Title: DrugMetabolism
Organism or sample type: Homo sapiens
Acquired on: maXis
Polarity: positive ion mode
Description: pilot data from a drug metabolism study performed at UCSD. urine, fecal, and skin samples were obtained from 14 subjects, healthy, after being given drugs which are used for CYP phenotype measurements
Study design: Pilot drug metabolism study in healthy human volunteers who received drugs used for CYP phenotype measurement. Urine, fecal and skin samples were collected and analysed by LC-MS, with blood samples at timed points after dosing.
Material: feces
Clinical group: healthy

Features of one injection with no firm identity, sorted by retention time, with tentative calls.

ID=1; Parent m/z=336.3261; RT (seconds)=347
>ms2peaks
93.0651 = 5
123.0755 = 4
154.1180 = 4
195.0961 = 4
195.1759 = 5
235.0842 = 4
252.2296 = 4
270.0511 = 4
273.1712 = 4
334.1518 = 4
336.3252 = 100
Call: Tentative composition C22H42NO+. A better scan would help confirm this.

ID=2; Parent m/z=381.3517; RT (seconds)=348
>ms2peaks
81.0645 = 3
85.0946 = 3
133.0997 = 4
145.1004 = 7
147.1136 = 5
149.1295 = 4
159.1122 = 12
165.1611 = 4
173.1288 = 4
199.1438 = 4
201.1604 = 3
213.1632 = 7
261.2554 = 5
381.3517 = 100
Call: Tentative composition C28H45+.

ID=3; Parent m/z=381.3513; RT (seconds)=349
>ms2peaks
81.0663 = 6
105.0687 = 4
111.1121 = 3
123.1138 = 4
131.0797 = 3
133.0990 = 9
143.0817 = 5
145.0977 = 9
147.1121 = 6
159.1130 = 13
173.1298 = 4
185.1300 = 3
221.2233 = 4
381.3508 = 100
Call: Tentative composition C28H45+. A better scan would help confirm this.

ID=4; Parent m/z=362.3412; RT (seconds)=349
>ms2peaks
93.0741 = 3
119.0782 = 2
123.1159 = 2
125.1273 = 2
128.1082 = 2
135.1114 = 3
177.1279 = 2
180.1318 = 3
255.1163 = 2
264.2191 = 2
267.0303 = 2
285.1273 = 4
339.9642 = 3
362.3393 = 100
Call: The ion is C24H44NO+. A better scan would help confirm this.

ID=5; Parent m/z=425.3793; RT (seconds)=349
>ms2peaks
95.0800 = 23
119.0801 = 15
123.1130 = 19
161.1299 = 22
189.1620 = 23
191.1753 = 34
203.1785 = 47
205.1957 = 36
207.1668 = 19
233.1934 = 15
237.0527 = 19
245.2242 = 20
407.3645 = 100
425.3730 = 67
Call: The ion is C30H49O+.

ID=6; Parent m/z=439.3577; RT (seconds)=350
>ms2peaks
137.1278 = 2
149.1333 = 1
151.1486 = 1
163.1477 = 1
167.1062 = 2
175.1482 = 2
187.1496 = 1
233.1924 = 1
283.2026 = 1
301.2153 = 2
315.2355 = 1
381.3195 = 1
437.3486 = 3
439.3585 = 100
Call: Tentative composition C30H47O2+.

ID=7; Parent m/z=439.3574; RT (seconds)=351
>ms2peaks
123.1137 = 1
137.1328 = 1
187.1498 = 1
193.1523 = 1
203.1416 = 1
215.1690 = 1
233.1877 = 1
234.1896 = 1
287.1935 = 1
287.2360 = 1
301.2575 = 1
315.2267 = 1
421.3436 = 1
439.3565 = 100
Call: Tentative composition C30H47O2+.

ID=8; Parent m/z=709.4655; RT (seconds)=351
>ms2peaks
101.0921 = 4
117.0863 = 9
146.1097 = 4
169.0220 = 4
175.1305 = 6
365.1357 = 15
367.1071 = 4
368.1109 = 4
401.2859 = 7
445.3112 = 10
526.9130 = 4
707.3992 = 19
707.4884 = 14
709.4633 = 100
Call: By mass alone: 169.0220 C6H5N2O4+.

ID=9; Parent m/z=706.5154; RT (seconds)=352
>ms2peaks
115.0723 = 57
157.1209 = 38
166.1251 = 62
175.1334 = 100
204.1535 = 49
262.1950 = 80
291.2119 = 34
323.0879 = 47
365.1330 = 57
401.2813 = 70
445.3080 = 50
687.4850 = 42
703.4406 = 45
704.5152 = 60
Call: Tentative composition C41H73NO6P+. Another ion of the same compound would help confirm this.

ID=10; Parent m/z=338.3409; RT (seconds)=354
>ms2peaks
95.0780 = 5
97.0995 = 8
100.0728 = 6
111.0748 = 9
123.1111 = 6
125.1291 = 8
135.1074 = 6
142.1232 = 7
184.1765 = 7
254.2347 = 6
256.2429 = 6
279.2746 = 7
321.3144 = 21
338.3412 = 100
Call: Tentative composition C22H44NO+.

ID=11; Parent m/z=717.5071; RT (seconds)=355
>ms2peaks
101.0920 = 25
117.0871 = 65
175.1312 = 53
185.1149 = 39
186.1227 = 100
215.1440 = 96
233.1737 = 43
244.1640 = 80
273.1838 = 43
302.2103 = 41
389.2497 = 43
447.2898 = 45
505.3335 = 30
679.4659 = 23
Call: Tentative formulas, best first: C46H69O6+ 0.19.

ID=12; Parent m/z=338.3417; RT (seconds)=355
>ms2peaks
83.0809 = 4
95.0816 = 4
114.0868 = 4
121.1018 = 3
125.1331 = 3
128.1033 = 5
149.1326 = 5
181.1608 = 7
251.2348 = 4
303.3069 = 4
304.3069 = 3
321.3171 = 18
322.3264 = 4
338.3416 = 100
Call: A weak lead: FA 22:1 amide, C22H43NO, [M+H]+.

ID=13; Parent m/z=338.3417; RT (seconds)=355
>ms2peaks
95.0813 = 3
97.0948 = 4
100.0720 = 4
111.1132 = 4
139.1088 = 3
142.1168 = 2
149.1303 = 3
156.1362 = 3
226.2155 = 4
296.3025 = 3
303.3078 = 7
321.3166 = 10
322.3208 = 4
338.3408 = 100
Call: Likely the lipid FA 22:1 amide (C22H43NO, [M+H]+).

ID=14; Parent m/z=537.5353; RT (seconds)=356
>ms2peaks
199.0023 = 3
255.2464 = 4
280.0911 = 4
281.2917 = 24 C18H37N2+
282.2032 = 4
282.2424 = 5 C17H32NO2+
282.2774 = 100 C18H36NO+
283.2815 = 21
299.3064 = 53 C18H39N2O+
300.3081 = 13
381.8085 = 4
471.7986 = 4
489.8204 = 9
537.5361 = 54 precursor
Call: Tentatively N-[2-(hexadecanoylamino)ethyl]hexadecanamide, CCCCCCCCCCCCCCCC(=O)NCCNC(=O)CCCCCCCCCCCCCCC or a related isomer (C34H68N2O2, [M+H]+). Class: Fatty Acyls. A better scan would help confirm this. Confidence 0.62.
Possible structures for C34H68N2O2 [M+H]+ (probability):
  62% N-[2-(hexadecanoylamino)ethyl]hexadecanamide, CCCCCCCCCCCCCCCC(=O)NCCNC(=O)CCCCCCCCCCCCCCC
  38% something else

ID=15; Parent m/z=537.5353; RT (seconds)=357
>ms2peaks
281.2933 = 29 C18H37N2+
282.2783 = 68 C18H36NO+
283.2817 = 18
284.2885 = 5
289.7971 = 2
296.7927 = 2
299.3064 = 42 C18H39N2O+
300.3076 = 12
307.7979 = 2
380.8305 = 2
426.8034 = 3
471.7895 = 5
489.8090 = 10
537.5347 = 100 precursor
Call: Tentatively N-[2-(hexadecanoylamino)ethyl]hexadecanamide, CCCCCCCCCCCCCCCC(=O)NCCNC(=O)CCCCCCCCCCCCCCC or a related isomer (C34H68N2O2, [M+H]+). Class: Fatty Acyls. A better scan would help confirm this. Confidence 0.62.
Possible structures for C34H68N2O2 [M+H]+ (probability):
  62% N-[2-(hexadecanoylamino)ethyl]hexadecanamide, CCCCCCCCCCCCCCCC(=O)NCCNC(=O)CCCCCCCCCCCCCCC
  38% something else
